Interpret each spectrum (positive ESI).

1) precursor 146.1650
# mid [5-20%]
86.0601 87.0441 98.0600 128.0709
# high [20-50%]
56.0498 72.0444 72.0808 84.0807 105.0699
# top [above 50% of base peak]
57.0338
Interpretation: The ion is C7H20N3+. The spectrum may be mixed. RT 25.2 min. Collision energy 40.

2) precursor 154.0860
# high [20-50%]
128.1617
# top [above 50% of base peak]
108.0805 [C7H10N+ loss of CH2O2] 136.0759 [C8H10NO+ loss of H2O] 154.0863 [C8H12NO2+ precursor]
Interpretation: Ion C8H12NO2+, likely [M+H]+ of C8H11NO2; structure open. The spectrum may be mixed. RT 25.1 min. Collision energy 40.
Structure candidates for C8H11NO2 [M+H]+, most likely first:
  4-Deoxypyridoxine, Cc1ncc(CO)c(C)c1O: 0.41
  none of these: 0.59

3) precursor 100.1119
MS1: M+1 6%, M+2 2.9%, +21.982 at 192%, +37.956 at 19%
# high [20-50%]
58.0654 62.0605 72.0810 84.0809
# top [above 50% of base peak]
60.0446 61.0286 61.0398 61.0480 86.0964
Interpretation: Tentative composition C6H14N+. Much of the strong signal is not assigned to this ion. RT 25.2 min. Collision energy 40.

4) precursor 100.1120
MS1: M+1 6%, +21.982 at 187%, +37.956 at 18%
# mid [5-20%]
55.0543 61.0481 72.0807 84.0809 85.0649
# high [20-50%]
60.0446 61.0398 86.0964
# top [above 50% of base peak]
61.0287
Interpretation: Tentative composition C6H14N+. Much of the strong signal is not assigned to this ion. RT 25.0 min. Collision energy 40.

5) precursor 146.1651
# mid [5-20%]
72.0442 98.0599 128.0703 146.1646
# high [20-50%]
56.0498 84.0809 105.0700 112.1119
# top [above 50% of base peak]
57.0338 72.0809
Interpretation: Likely spermidine, NCCCCNCCCN or a close isomer (C7H19N3, [M+H]+). The spectrum may be mixed. RT 25.0 min. Collision energy 40.

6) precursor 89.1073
# low [below 5%]
70.0652
# top [above 50% of base peak]
72.0808 [C4H10N+ loss of NH3]
Interpretation: Ion C4H13N2+, likely [M+H]+ of C4H12N2; structure open. The spectrum may be mixed. RT 25.1 min. Collision energy 40.
Structure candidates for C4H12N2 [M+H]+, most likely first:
  Putrescine, NCCCCN: 0.18
  1,1-Dimethylethylenediamine, CN(C)CCN: 0.09
  none of these: 0.73

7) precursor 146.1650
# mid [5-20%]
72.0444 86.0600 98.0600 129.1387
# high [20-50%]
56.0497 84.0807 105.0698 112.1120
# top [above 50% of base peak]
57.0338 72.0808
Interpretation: Ion C7H20N3+, likely [M+H]+ of C7H19N3; structure open. The spectrum may be mixed. RT 24.8 min. Collision energy 40.

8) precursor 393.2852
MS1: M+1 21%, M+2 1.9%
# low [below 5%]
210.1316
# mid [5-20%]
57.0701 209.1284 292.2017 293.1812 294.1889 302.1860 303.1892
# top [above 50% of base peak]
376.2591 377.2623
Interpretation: Tentative composition C21H37N4O3+. Much of the strong signal is not assigned to this ion. RT 25.1 min. Collision energy 40.

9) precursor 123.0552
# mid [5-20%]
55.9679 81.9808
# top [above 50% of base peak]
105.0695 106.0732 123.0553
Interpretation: Tentative composition C6H7N2O+. A better scan would help confirm this. The spectrum may be mixed. RT 25.0 min. Collision energy 40.

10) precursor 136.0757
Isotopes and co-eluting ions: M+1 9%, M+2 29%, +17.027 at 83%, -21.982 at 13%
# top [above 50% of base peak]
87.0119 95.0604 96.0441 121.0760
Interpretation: Tentative composition C8H10NO+. Much of the strong signal is not assigned to this ion. RT 24.9 min. Collision energy 40.

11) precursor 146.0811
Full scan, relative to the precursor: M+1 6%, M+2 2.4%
# mid [5-20%]
56.0499 [C3H6N+ loss of C3H6O3] 72.0444 [C3H6NO+ loss of C3H6O2] 72.0808 [C4H10N+ loss of C2H2O3] 86.0601 [C4H8NO+ loss of C2H4O2] 87.0440 [C4H7O2+ loss of C2H5NO] 98.0602 [C5H8NO+ loss of CH4O2] 105.0697 128.0700 [C6H10NO2+ loss of H2O]
# high [20-50%]
57.0338 [C3H5O+ loss of C3H7NO2]
# top [above 50% of base peak]
146.0812 [C6H12NO3+ precursor]
Interpretation: Ion C6H12NO3+, likely [M+H]+ of C6H11NO3; structure open. RT 25.1 min. Collision energy 40.

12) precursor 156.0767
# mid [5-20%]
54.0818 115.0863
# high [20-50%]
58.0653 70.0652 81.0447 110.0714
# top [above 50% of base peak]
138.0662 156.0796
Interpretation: Mass differences fit H2O to 138.0662, C2H5NO2 to 81.0447. Candidate ion formulas, none certain: C6H10N3O2+ (score 0.95, explains 84%). Top candidate: [M+H]+ of C6H9N3O2. If C6H10N3O2+: assigned ions: 138.0662 C6H8N3O+, 110.0714 C5H8N3+, 81.0447 C4H5N2+, 70.0652 C4H8N+, 58.0653 C3H8N+. The spectrum may be mixed. RT 24.9 min. Collision energy 40.

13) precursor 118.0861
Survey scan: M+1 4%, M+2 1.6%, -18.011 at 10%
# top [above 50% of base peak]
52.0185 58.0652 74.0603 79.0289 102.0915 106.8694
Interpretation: The ion is C5H12NO2+. RT 25.2 min. Collision energy 40.

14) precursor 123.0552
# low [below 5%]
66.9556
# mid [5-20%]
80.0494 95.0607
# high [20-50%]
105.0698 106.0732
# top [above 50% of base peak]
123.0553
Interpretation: Tentative composition C6H7N2O+. The spectrum may be mixed. RT 24.7 min. Collision energy 40.

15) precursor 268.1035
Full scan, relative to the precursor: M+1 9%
# mid [5-20%]
59.0491 [C3H7O+] 72.0714 75.9072 77.0837 96.9667 194.9610 209.1282
# top [above 50% of base peak]
136.0620 [C5H6N5+ loss of C5H8O4]
Interpretation: Tentative composition C10H14N5O4+. RT 25.1 min. Collision energy 40.
Structure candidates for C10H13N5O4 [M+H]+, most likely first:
  2-(hydroxymethyl)-5-(2-imino-1H-purin-9-yl)oxolane-3,4-diol, N=c1nc2c(c[nH]1)ncn2C1OC(CO)C(O)C1O: 0.14
  none of these: 0.86

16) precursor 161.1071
# high [20-50%]
82.9815
# top [above 50% of base peak]
144.0806 [C10H10N+ loss of NH3] 161.1069 [C10H13N2+ precursor]
Interpretation: Ion C10H13N2+, likely [M+H]+ of C10H12N2; structure open. A better scan would help confirm this. The spectrum may be mixed. RT 25.1 min. Collision energy 40.
Structure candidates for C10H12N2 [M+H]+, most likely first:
  Tryptamine, NCCc1c[nH]c2ccccc12: 0.27
  Anatabine, C1=CCC(c2cccnc2)NC1: 0.04
  none of these: 0.69

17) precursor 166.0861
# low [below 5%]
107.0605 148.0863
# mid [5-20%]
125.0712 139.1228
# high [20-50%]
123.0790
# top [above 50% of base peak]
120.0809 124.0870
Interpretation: Likely Phenylalanine, NC(Cc1ccccc1)C(=O)O (C9H11NO2, [M+H]+). The spectrum may be mixed. RT 25.2 min. Collision energy 40.

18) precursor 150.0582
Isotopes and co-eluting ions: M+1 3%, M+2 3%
# mid [5-20%]
114.0913
# high [20-50%]
61.0108 [C2H5S+ loss of C3H7NO2] 70.0652 [C4H8N+ loss of CH4O2S] 88.0754 [C4H10NO+ loss of CH2OS] 102.0553 [C4H8NO2+ loss of CH4S] 133.0317 [C5H9O2S+ loss of NH3]
# top [above 50% of base peak]
56.0498 [C3H6N+ loss of C2H6O2S] 104.0528 [C4H10NS+ loss of CH2O2] 132.1019
Interpretation: Likely Methionine, CSCCC(N)C(=O)O (C5H11NO2S, [M+H]+). RT 25.0 min. Collision energy 40.
Structure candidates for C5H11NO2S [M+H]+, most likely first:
  Methionine, CSCCC(N)C(=O)O: 0.82
  none of these: 0.18

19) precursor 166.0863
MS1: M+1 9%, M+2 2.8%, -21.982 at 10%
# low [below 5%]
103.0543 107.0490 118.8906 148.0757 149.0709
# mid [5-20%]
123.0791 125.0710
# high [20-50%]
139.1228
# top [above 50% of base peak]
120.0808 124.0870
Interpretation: Likely Phenylalanine, NC(Cc1ccccc1)C(=O)O (C9H11NO2, [M+H]+). RT 25.0 min. Collision energy 40.

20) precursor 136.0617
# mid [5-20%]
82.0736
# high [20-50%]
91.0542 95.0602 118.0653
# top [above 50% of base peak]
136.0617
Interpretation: Tentative composition C5H6N5+. The spectrum may be mixed. RT 25.0 min. Collision energy 40.

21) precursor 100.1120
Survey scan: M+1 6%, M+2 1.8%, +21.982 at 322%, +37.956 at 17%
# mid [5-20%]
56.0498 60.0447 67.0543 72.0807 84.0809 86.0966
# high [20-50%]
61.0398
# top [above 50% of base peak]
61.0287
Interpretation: Tentative composition C6H14N+. Much of the strong signal is not assigned to this ion. RT 24.8 min. Collision energy 40.

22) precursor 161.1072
# high [20-50%]
83.0890
# top [above 50% of base peak]
144.0810 [C10H10N+ loss of NH3] 161.1076 [C10H13N2+ precursor]
Interpretation: Ion C10H13N2+, likely [M+H]+ of C10H12N2; structure open. Likely class: Indoles and derivatives. A better scan would help confirm this. The spectrum may be mixed. RT 24.9 min. Collision energy 40.
Structure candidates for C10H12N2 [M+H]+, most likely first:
  Tryptamine, NCCc1c[nH]c2ccccc12: 0.27
  Anatabine, C1=CCC(c2cccnc2)NC1: 0.06
  1-(3H-indol-6-yl)ethanamine, CC(N)c1ccc2c(c1)N=CC2: 0.06
  none of these: 0.61

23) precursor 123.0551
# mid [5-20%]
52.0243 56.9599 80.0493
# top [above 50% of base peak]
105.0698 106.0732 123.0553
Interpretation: Tentative composition C6H7N2O+. The spectrum may be mixed. RT 25.1 min. Collision energy 40.

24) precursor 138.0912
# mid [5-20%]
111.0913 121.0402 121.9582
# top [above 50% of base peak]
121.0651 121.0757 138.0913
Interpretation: The ion is C8H12NO+. The spectrum may be mixed. RT 25.2 min. Collision energy 40.

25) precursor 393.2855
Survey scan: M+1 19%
# mid [5-20%]
57.0701 [C4H9+] 209.1283 [C11H17N2O2+ loss of C10H20N2O] 292.2025 [C16H26N3O2+ loss of C5H11NO] 293.1857 [C16H25N2O3+ loss of C5H12N2] 302.1863
# top [above 50% of base peak]
376.2592 [C21H34N3O3+ loss of NH3]
Interpretation: Tentatively CC(C)(C)C(=O)Nc1cc(NC(=O)C(C)(C)C)cc(NC(=O)C(C)(C)C)c1 (C21H33N3O3, [M+NH4]+). Likely class: Benzene and substituted derivatives. RT 25.1 min. Collision energy 40.
Structure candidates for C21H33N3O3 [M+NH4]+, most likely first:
  CC(C)(C)C(=O)Nc1cc(NC(=O)C(C)(C)C)cc(NC(=O)C(C)(C)C)c1: 0.65
  N-[3,5-bis(2-methylbutanoylamino)phenyl]-2-methylbutanamide, CCC(C)C(=O)Nc1cc(NC(=O)C(C)CC)cc(NC(=O)C(C)CC)c1: 0.05
  none of these: 0.30

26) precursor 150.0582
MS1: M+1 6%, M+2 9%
# mid [5-20%]
70.0651 [C4H8N+ loss of CH4O2S] 102.0547 [C4H8NO2+ loss of CH4S] 106.0474 114.0910
# high [20-50%]
61.0108 [C2H5S+ loss of C3H7NO2] 88.0757 [C4H10NO+ loss of CH2OS]
# top [above 50% of base peak]
56.0498 [C3H6N+ loss of C2H6O2S] 104.0529 [C4H10NS+ loss of CH2O2] 132.1020 133.0320 [C5H9O2S+ loss of NH3]
Interpretation: Likely Methionine, CSCCC(N)C(=O)O (C5H11NO2S, [M+H]+). RT 24.8 min. Collision energy 40.
Structure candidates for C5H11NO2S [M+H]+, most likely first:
  Methionine, CSCCC(N)C(=O)O: 0.81
  none of these: 0.19

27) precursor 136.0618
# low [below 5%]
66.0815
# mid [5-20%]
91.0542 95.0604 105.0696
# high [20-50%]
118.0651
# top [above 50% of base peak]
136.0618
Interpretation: Tentative composition C5H6N5+. A better scan would help confirm this. The spectrum may be mixed. RT 24.8 min. Collision energy 40.

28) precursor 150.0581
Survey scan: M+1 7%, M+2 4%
# mid [5-20%]
51.0609 82.0665
# high [20-50%]
61.0107 [C2H5S+ loss of C3H7NO2] 70.0650 [C4H8N+ loss of CH4O2S] 102.0551 [C4H8NO2+ loss of CH4S] 133.0318 [C5H9O2S+ loss of NH3]
# top [above 50% of base peak]
56.0498 [C3H6N+ loss of C2H6O2S] 104.0528 [C4H10NS+ loss of CH2O2] 132.1017
Interpretation: Likely Methionine, CSCCC(N)C(=O)O (C5H11NO2S, [M+H]+). Likely class: Carboxylic acids and derivatives. RT 25.2 min. Collision energy 40.
Structure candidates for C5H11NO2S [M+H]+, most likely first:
  Methionine, CSCCC(N)C(=O)O: 0.88
  none of these: 0.12

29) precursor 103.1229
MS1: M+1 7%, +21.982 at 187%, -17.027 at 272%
# low [below 5%]
62.0603
# mid [5-20%]
69.0700
# high [20-50%]
58.0654 [C3H8N+ loss of C2H7N]
# top [above 50% of base peak]
86.0964 [C5H12N+ loss of NH3]
Interpretation: Likely Cadaverine, NCCCCCN (C5H14N2, [M+H]+). Likely class: Organonitrogen compounds. RT 24.9 min. Collision energy 40.
Structure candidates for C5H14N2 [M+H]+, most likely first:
  Cadaverine, NCCCCCN: 0.75
  none of these: 0.25

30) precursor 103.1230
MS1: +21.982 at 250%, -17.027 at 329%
# low [below 5%]
85.0829
# mid [5-20%]
62.0602 69.0700 86.0597 91.9242
# high [20-50%]
58.0654 [C3H8N+ loss of C2H7N]
# top [above 50% of base peak]
86.0964 [C5H12N+ loss of NH3]
Interpretation: Likely Cadaverine, NCCCCCN (C5H14N2, [M+H]+). RT 25.1 min. Collision energy 40.
Structure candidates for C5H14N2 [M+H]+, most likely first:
  Cadaverine, NCCCCCN: 0.74
  none of these: 0.26

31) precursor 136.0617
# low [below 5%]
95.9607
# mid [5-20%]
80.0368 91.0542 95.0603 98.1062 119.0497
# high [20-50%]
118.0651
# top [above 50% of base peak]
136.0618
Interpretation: Tentative composition C5H6N5+. A better scan would help confirm this. The spectrum may be mixed. RT 25.2 min. Collision energy 40.

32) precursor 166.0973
# low [below 5%]
107.0605 [C6H7N2+ loss of C2H5NO] 139.0978
# mid [5-20%]
123.0794 [C6H9N3+•] 125.0707 [C6H9N2O+ loss of C2H3N]
# high [20-50%]
139.1231
# top [above 50% of base peak]
120.0808 124.0870 [C6H10N3+ loss of C2H2O] 166.0970 [C8H12N3O+ precursor]
Interpretation: Ion C8H12N3O+, likely [M+H]+ of C8H11N3O; structure open. The spectrum may be mixed. RT 25.2 min. Collision energy 40.

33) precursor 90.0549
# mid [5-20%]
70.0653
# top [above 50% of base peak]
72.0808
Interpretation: The ion is C3H8NO2+. Much of the strong signal is not assigned to this ion. The spectrum may be mixed. RT 24.9 min. Collision energy 40.

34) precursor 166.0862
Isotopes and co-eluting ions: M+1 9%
# low [below 5%]
68.8944
# mid [5-20%]
125.0709
# high [20-50%]
139.1228
# top [above 50% of base peak]
120.0808 [C8H10N+ loss of CH2O2] 124.0869
Interpretation: Ion C9H12NO2+, likely [M+H]+ of C9H11NO2; structure open. RT 24.9 min. Collision energy 40.
Structure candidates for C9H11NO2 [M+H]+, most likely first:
  Phenylalanine, NC(Cc1ccccc1)C(=O)O: 0.30
  none of these: 0.70

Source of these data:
Organism: Mus musculus
MS platform: Thermo Q Exactive Orbitrap
Sample: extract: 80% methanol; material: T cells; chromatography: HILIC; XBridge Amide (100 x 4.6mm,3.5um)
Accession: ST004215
